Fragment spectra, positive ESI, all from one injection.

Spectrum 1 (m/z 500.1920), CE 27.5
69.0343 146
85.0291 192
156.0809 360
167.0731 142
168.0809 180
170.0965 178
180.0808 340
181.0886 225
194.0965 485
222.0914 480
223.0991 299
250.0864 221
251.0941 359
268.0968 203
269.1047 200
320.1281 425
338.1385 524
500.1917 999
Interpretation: Ion formula probably C26H30NO9+.
Peak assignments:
- m/z 69.0343 C4H5O+
- m/z 85.0291 C4H5O2+
- m/z 156.0809 C11H10N+
- m/z 167.0731 C12H9N+•
- m/z 168.0809 C12H10N+
- m/z 170.0965 C12H12N+
- m/z 180.0808 C13H10N+
- m/z 181.0886 C13H11N+•
- m/z 194.0965 C14H12N+
- m/z 222.0914 C15H12NO+
- m/z 223.0991 C15H13NO+•
- m/z 250.0864 C16H12NO2+
- m/z 251.0941 C16H13NO2+•
- m/z 268.0968 C16H14NO3+
- m/z 269.1047 C16H15NO3+•
- m/z 320.1281 C20H18NO3+
- m/z 338.1385 C20H20NO4+
- m/z 500.1917 precursor

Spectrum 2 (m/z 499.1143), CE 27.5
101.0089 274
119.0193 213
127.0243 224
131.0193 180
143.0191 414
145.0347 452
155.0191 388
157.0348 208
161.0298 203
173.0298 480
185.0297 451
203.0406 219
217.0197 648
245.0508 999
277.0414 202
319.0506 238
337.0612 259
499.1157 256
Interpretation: Mass differences fit C6H10O5 to 337.0612, C6H12O6 to 319.0506. Ranked ion formulas (unconfirmed): C22H24N2NaO8S+, score 0.17. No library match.

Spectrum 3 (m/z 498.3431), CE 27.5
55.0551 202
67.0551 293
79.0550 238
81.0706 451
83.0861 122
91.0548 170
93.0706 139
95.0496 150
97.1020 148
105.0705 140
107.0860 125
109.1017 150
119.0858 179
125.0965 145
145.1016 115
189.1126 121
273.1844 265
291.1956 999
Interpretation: C27H48NO7+; most likely C27H44O7 as [M+NH4]+. No structure assigned.
Peak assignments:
- m/z 55.0551 C4H7+
- m/z 67.0551 C5H7+
- m/z 79.0550 C6H7+
- m/z 81.0706 C6H9+
- m/z 83.0861 C6H11+
- m/z 91.0548 C7H7+
- m/z 93.0706 C7H9+
- m/z 95.0496 C6H7O+
- m/z 97.1020 C7H13+
- m/z 105.0705 C8H9+
- m/z 107.0860 C8H11+
- m/z 109.1017 C8H13+
- m/z 119.0858 C9H11+
- m/z 125.0965 C8H13O+
- m/z 145.1016 C11H13+
- m/z 189.1126 C9H17O4+
- m/z 273.1844 C18H25O2+
- m/z 291.1956 C18H27O3+

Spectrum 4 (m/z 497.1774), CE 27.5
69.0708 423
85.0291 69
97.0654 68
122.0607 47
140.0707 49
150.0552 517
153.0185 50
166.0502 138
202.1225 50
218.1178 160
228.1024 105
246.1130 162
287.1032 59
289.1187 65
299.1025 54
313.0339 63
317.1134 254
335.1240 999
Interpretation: C22H29N2O11+; most likely C22H28N2O11 as [M+H]+. No structure assigned.
Peak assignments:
- m/z 69.0708 C5H9+
- m/z 85.0291 C4H5O2+
- m/z 97.0654 C6H9O+
- m/z 122.0607 C7H8NO+
- m/z 140.0707 C7H10NO2+
- m/z 150.0552 C8H8NO2+
- m/z 153.0185 C7H5O4+
- m/z 166.0502 C8H8NO3+
- m/z 202.1225 C13H16NO+
- m/z 218.1178 C13H16NO2+
- m/z 228.1024 C14H14NO2+
- m/z 246.1130 C14H16NO3+
- m/z 287.1032 C15H15N2O4+
- m/z 289.1187 C15H17N2O4+
- m/z 299.1025 C16H15N2O4+
- m/z 317.1134 C16H17N2O5+
- m/z 335.1240 C16H19N2O6+

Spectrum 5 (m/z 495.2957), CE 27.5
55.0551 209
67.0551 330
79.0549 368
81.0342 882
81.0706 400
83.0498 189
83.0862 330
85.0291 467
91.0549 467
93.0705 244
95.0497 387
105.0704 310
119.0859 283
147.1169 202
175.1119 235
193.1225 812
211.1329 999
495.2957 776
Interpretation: Ion formula probably C27H43O8+.
Peak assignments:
- m/z 55.0551 C4H7+
- m/z 67.0551 C5H7+
- m/z 79.0549 C6H7+
- m/z 81.0342 C5H5O+
- m/z 81.0706 C6H9+
- m/z 83.0498 C5H7O+
- m/z 83.0862 C6H11+
- m/z 85.0291 C4H5O2+
- m/z 91.0549 C7H7+
- m/z 93.0705 C7H9+
- m/z 95.0497 C6H7O+
- m/z 105.0704 C8H9+
- m/z 119.0859 C9H11+
- m/z 147.1169 C11H15+
- m/z 175.1119 C12H15O+
- m/z 193.1225 C12H17O2+
- m/z 211.1329 C12H19O3+
- m/z 495.2957 precursor

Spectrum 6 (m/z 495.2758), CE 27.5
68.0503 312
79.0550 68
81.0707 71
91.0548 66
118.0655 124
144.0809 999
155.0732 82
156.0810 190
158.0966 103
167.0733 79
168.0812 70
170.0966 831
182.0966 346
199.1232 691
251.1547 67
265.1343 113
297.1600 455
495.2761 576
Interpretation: Small ions: 170.0966 C12H12N+, 158.0966 C11H12N+, 156.0810 C11H10N+, 144.0809 C10H10N+, 118.0655 C8H8N+, 91.0548 C7H7+, 79.0550 C6H7+. Ranked ion formulas (unconfirmed): C31H35N4O2+, score 0.14. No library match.

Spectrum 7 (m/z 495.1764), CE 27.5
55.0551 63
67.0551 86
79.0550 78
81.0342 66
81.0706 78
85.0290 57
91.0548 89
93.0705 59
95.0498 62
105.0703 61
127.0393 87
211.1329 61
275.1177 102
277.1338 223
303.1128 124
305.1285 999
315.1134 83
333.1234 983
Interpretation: Ion formula probably C26H27N2O8+.
Peak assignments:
- m/z 55.0551 C4H7+
- m/z 67.0551 C5H7+
- m/z 79.0550 C6H7+
- m/z 81.0342 C5H5O+
- m/z 81.0706 C6H9+
- m/z 85.0290 C4H5O2+
- m/z 91.0548 C7H7+
- m/z 93.0705 C7H9+
- m/z 95.0498 C6H7O+
- m/z 105.0703 C8H9+
- m/z 127.0393 C6H7O3+
- m/z 211.1329 C12H19O3+
- m/z 275.1177 C18H15N2O+
- m/z 277.1338 C18H17N2O+
- m/z 303.1128 C19H15N2O2+
- m/z 305.1285 C19H17N2O2+
- m/z 315.1134 C20H15N2O2+
- m/z 333.1234 C20H17N2O3+

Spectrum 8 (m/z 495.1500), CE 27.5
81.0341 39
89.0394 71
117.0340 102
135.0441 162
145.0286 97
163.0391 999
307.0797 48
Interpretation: C23H27O12+; most likely C23H26O12 as [M+H]+. No structure assigned.
Peak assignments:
- m/z 89.0394 C7H5+
- m/z 117.0340 C8H5O+
- m/z 135.0441 C8H7O2+
- m/z 145.0286 C9H5O2+
- m/z 163.0391 C9H7O3+

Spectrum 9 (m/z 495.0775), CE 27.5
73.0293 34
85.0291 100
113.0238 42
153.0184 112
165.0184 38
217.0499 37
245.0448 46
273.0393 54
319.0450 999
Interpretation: [M+H]+ of C21H18O14; a weak lead is Myricetin 3-glucuronide, O=C(O)C1OC(Oc2c(-c3cc(O)c(O)c(O)c3)oc3cc(O)cc(O)c3c2=O)C(O)C(O)C1O or something close to it. Likely class: Flavonoids.
Peak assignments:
- m/z 85.0291 C4H5O2+
- m/z 113.0238 C5H5O3+
- m/z 153.0184 C7H5O4+
- m/z 245.0448 C13H9O5+
- m/z 273.0393 C14H9O6+
- m/z 319.0450 C15H11O8+
Chance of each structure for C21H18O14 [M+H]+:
- Myricetin 3-glucuronide, O=C(O)C1OC(Oc2c(-c3cc(O)c(O)c(O)c3)oc3cc(O)cc(O)c3c2=O)C(O)C(O)C1O: 0.65
- not listed: 0.35

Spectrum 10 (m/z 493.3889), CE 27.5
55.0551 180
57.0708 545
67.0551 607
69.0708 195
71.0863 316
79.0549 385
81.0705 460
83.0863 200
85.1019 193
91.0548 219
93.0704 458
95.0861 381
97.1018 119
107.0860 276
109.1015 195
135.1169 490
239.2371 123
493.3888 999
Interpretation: Ion formula probably C30H53O5+.
Peak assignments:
- m/z 55.0551 C4H7+
- m/z 57.0708 C4H9+
- m/z 67.0551 C5H7+
- m/z 69.0708 C5H9+
- m/z 71.0863 C5H11+
- m/z 79.0549 C6H7+
- m/z 81.0705 C6H9+
- m/z 83.0863 C6H11+
- m/z 85.1019 C6H13+
- m/z 91.0548 C7H7+
- m/z 93.0704 C7H9+
- m/z 95.0861 C7H11+
- m/z 97.1018 C7H13+
- m/z 107.0860 C8H11+
- m/z 109.1015 C8H13+
- m/z 135.1169 C10H15+
- m/z 239.2371 C16H31O+
- m/z 493.3888 precursor

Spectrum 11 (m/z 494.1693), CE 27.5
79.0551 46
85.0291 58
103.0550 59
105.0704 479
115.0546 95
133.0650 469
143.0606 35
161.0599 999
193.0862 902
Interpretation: Small ions: 115.0546 C9H7+, 105.0704 C8H9+, 103.0550 C8H7+, 85.0291 C4H5O2+. No formula scored well. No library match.

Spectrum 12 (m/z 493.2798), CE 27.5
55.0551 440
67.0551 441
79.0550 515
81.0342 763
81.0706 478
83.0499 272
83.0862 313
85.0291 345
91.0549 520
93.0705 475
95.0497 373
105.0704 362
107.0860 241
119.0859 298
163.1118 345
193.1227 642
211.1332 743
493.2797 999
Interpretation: Ion formula probably C27H41O8+.
Peak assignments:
- m/z 55.0551 C4H7+
- m/z 67.0551 C5H7+
- m/z 79.0550 C6H7+
- m/z 81.0342 C5H5O+
- m/z 81.0706 C6H9+
- m/z 83.0499 C5H7O+
- m/z 83.0862 C6H11+
- m/z 85.0291 C4H5O2+
- m/z 91.0549 C7H7+
- m/z 93.0705 C7H9+
- m/z 95.0497 C6H7O+
- m/z 105.0704 C8H9+
- m/z 107.0860 C8H11+
- m/z 119.0859 C9H11+
- m/z 163.1118 C11H15O+
- m/z 193.1227 C12H17O2+
- m/z 211.1332 C12H19O3+
- m/z 493.2797 precursor

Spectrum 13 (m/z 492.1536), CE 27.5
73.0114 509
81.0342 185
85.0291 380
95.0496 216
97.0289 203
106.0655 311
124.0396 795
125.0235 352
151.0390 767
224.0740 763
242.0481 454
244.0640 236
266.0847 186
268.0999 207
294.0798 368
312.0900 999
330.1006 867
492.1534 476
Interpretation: C20H30NO11S+; most likely C20H29NO11S as [M+H]+. No structure assigned.
Peak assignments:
- m/z 73.0114 C3H5S+
- m/z 81.0342 C5H5O+
- m/z 85.0291 C4H5O2+
- m/z 95.0496 C6H7O+
- m/z 97.0289 C5H5O2+
- m/z 106.0655 C7H8N+
- m/z 124.0396 C6H6NO2+
- m/z 125.0235 C6H5O3+
- m/z 151.0390 C8H7O3+
- m/z 224.0740 C11H14NO2S+
- m/z 242.0481 C10H12NO4S+
- m/z 244.0640 C10H14NO4S+
- m/z 266.0847 C13H16NO3S+
- m/z 268.0999 C13H18NO3S+
- m/z 294.0798 C14H16NO4S+
- m/z 312.0900 C14H18NO5S+
- m/z 330.1006 C14H20NO6S+
- m/z 492.1534 precursor

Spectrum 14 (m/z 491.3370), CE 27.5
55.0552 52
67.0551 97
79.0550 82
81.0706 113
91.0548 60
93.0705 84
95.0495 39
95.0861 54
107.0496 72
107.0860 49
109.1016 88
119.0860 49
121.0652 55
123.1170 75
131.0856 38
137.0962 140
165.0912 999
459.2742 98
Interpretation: C29H47O6+; most likely C29H46O6 as [M+H]+. No structure assigned. Likely class: Prenol lipids.
Peak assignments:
- m/z 55.0552 C4H7+
- m/z 67.0551 C5H7+
- m/z 79.0550 C6H7+
- m/z 81.0706 C6H9+
- m/z 91.0548 C7H7+
- m/z 93.0705 C7H9+
- m/z 95.0861 C7H11+
- m/z 107.0496 C7H7O+
- m/z 107.0860 C8H11+
- m/z 109.1016 C8H13+
- m/z 119.0860 C9H11+
- m/z 121.0652 C8H9O+
- m/z 123.1170 C9H15+
- m/z 137.0962 C9H13O+
- m/z 165.0912 C10H13O2+
Chance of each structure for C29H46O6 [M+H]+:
- Cc1c(C)c2c(c(C)c1O)CCC(C)(CCCC(C)CCCC(C)CCCC(C(=O)O)C(=O)O)O2 (in silico): 0.09
- Cc1c(C)c2c(c(C)c1O)CCC(C)(CCCC(C)CCCC(CCCC(C)C(=O)O)C(=O)O)O2 (in silico): 0.04
- Cc1c(C)c2c(c(C)c1O)CCC(C)(CCCC(CCCC(C)CCCC(C)C(=O)O)C(=O)O)O2 (in silico): 0.03
- not listed: 0.84

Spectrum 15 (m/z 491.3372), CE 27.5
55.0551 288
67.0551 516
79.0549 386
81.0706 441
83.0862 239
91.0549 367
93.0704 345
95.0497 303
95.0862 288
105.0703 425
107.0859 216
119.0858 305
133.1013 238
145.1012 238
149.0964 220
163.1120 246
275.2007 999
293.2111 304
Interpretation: Small ions: 163.1120 C11H15O+, 149.0964 C10H13O+, 145.1012 C11H13+, 133.1013 C10H13+, 119.0858 C9H11+, 107.0859 C8H11+, 105.0703 C8H9+, 95.0862 C7H11+, 95.0497 C6H7O+, 93.0704 C7H9+, 91.0549 C7H7+, 83.0862 C6H11+, 81.0706 C6H9+, 79.0549 C6H7+. Commonly read as 91.0549 (benzyl or tropylium), though other structures fit. No formula scored well. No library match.

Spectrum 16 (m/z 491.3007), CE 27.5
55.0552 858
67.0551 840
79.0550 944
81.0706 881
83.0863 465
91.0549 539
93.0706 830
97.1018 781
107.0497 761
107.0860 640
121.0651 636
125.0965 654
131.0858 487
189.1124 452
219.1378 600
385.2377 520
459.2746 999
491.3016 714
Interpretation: Ion formula probably C28H43O7+.
Peak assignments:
- m/z 55.0552 C4H7+
- m/z 67.0551 C5H7+
- m/z 79.0550 C6H7+
- m/z 81.0706 C6H9+
- m/z 83.0863 C6H11+
- m/z 91.0549 C7H7+
- m/z 93.0706 C7H9+
- m/z 97.1018 C7H13+
- m/z 107.0497 C7H7O+
- m/z 107.0860 C8H11+
- m/z 121.0651 C8H9O+
- m/z 125.0965 C8H13O+
- m/z 131.0858 C10H11+
- m/z 189.1124 C9H17O4+
- m/z 219.1378 C14H19O2+
- m/z 385.2377 C24H33O4+
- m/z 459.2746 C27H39O6+ (loss of CH4O)
- m/z 491.3016 precursor

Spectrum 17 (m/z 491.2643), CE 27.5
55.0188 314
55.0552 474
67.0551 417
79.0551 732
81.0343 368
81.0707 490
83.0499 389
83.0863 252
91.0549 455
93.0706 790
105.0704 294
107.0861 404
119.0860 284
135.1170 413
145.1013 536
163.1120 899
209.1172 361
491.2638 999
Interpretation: Small ions: 163.1120 C11H15O+, 145.1013 C11H13+, 135.1170 C10H15+, 119.0860 C9H11+, 107.0861 C8H11+, 105.0704 C8H9+, 93.0706 C7H9+, 91.0549 C7H7+, 83.0863 C6H11+, 83.0499 C5H7O+. Commonly read as 91.0549 (benzyl or tropylium), though other structures fit. No formula scored well. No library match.

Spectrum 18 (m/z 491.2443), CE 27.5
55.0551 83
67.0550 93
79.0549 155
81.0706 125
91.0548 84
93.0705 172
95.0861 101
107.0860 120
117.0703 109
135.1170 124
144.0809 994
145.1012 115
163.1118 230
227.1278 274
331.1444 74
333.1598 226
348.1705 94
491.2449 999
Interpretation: Small ions: 163.1118 C11H15O+, 145.1012 C11H13+, 144.0809 C10H10N+, 135.1170 C10H15+, 117.0703 C9H9+, 107.0860 C8H11+, 95.0861 C7H11+, 93.0705 C7H9+, 91.0548 C7H7+, 81.0706 C6H9+, 79.0549 C6H7+. No formula scored well. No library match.

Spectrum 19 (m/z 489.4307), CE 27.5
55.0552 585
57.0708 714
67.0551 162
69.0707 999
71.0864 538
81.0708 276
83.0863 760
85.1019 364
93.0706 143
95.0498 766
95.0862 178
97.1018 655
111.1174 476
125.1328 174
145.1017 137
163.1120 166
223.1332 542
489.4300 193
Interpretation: C32H57O3+; most likely C32H56O3 as [M+H]+. No structure assigned.
Peak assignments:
- m/z 55.0552 C4H7+
- m/z 57.0708 C4H9+
- m/z 67.0551 C5H7+
- m/z 69.0707 C5H9+
- m/z 71.0864 C5H11+
- m/z 81.0708 C6H9+
- m/z 83.0863 C6H11+
- m/z 85.1019 C6H13+
- m/z 93.0706 C7H9+
- m/z 95.0498 C6H7O+
- m/z 95.0862 C7H11+
- m/z 97.1018 C7H13+
- m/z 111.1174 C8H15+
- m/z 125.1328 C9H17+
- m/z 145.1017 C11H13+
- m/z 163.1120 C11H15O+
- m/z 223.1332 C13H19O3+
- m/z 489.4300 precursor

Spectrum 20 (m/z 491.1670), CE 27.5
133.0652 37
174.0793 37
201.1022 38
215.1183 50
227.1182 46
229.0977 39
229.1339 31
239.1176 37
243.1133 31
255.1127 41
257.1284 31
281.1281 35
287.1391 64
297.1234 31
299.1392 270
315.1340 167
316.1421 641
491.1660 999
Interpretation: Reads as metal adduct ion.

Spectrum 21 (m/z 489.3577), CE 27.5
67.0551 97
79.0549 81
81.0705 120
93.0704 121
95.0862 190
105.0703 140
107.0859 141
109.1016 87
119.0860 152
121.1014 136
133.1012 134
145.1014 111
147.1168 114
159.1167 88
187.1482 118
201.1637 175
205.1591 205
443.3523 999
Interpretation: [M+H]+ of C30H48O5; a weak lead is Asiatic Acid, CC1CCC2(C(=O)O)CCC3(C)C(=CCC4C5(C)CC(O)C(O)C(C)(CO)C5CCC43C)C2C1C or something close to it.
Peak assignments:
- m/z 67.0551 C5H7+
- m/z 79.0549 C6H7+
- m/z 81.0705 C6H9+
- m/z 93.0704 C7H9+
- m/z 95.0862 C7H11+
- m/z 105.0703 C8H9+
- m/z 107.0859 C8H11+
- m/z 109.1016 C8H13+
- m/z 119.0860 C9H11+
- m/z 121.1014 C9H13+
- m/z 133.1012 C10H13+
- m/z 145.1014 C11H13+
- m/z 147.1168 C11H15+
- m/z 159.1167 C12H15+
- m/z 187.1482 C14H19+
- m/z 201.1637 C15H21+
- m/z 205.1591 C14H21O+
- m/z 443.3523 C29H47O3+ (loss of CH2O2)
Chance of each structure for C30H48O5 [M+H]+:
- Asiatic Acid, CC1CCC2(C(=O)O)CCC3(C)C(=CCC4C5(C)CC(O)C(O)C(C)(CO)C5CCC43C)C2C1C: 0.27
- bayogenin, CC1(C)CCC2(C(=O)O)CCC3(C)C(=CCC4C5(C)CC(O)C(O)C(C)(CO)C5CCC43C)C2C1: 0.22
- euscaphic acid, CC1CCC2(C(=O)O)CCC3(C)C(=CCC4C5(C)CC(O)C(O)C(C)(C)C5CCC43C)C2C1(C)O: 0.17
- CC1C(O)CC2(C(=O)O)CCC3(C)C(=CCC4C5(C)CC(O)C(O)C(C)(C)C5CCC43C)C2C1C: 0.04
- not listed: 0.30

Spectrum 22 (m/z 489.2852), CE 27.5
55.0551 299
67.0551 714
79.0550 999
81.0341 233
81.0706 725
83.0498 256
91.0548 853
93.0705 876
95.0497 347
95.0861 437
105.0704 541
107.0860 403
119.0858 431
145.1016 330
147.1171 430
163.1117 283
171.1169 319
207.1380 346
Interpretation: Ranked ion formulas (unconfirmed): C28H41O7+, score 0.76. Under C28H41O7+: peaks explained: 207.1380 C13H19O2+, 171.1169 C13H15+, 163.1117 C11H15O+, 147.1171 C11H15+, 145.1016 C11H13+, 119.0858 C9H11+, 107.0860 C8H11+, 105.0704 C8H9+, 95.0861 C7H11+, 95.0497 C6H7O+, 93.0705 C7H9+, 91.0548 C7H7+, 83.0498 C5H7O+, 81.0706 C6H9+, 81.0341 C5H5O+, 79.0550 C6H7+, 67.0551 C5H7+, 55.0551 C4H7+. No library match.

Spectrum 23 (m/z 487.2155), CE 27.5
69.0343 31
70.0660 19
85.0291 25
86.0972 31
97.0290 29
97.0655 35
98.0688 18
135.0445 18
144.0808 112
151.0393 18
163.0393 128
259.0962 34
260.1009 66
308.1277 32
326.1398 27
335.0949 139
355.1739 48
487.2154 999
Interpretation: Mass differences fit C5H8O4 to 355.1739. Small ions: 144.0808 C10H10N+, 97.0655 C6H9O+, 97.0290 C5H5O2+, 86.0972 C5H12N+, 85.0291 C4H5O2+. Commonly read as 86.0972 (leucine or isoleucine immonium), though other structures fit. No formula scored well. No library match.

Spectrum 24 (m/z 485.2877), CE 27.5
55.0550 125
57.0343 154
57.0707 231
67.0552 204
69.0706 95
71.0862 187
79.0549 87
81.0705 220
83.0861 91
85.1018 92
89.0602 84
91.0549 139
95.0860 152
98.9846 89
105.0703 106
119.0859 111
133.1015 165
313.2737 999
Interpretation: Probably LPG 16:0, C22H45O9P, as [M+H]+.
Peak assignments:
- m/z 55.0550 C4H7+
- m/z 57.0343 C3H5O+
- m/z 57.0707 C4H9+
- m/z 67.0552 C5H7+
- m/z 69.0706 C5H9+
- m/z 71.0862 C5H11+
- m/z 79.0549 C6H7+
- m/z 81.0705 C6H9+
- m/z 83.0861 C6H11+
- m/z 85.1018 C6H13+
- m/z 89.0602 C4H9O2+
- m/z 91.0549 C7H7+
- m/z 95.0860 C7H11+
- m/z 98.9846 H4O4P+
- m/z 105.0703 C8H9+
- m/z 119.0859 C9H11+
- m/z 133.1015 C10H13+
- m/z 313.2737 C19H37O3+

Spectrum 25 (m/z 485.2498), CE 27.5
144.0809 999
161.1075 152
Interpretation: Ranked ion formulas (unconfirmed): C23H37N2O9+, score 0.54. Under C23H37N2O9+: peaks explained: 161.1075 C10H13N2+, 144.0809 C10H10N+. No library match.

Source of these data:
Species named by the depositors: Nyssa sinensis
Acquired on: Q Exactive
Dataset: Reference metabolome of Nyssa sinensis, several tissues, redundant spectra removed
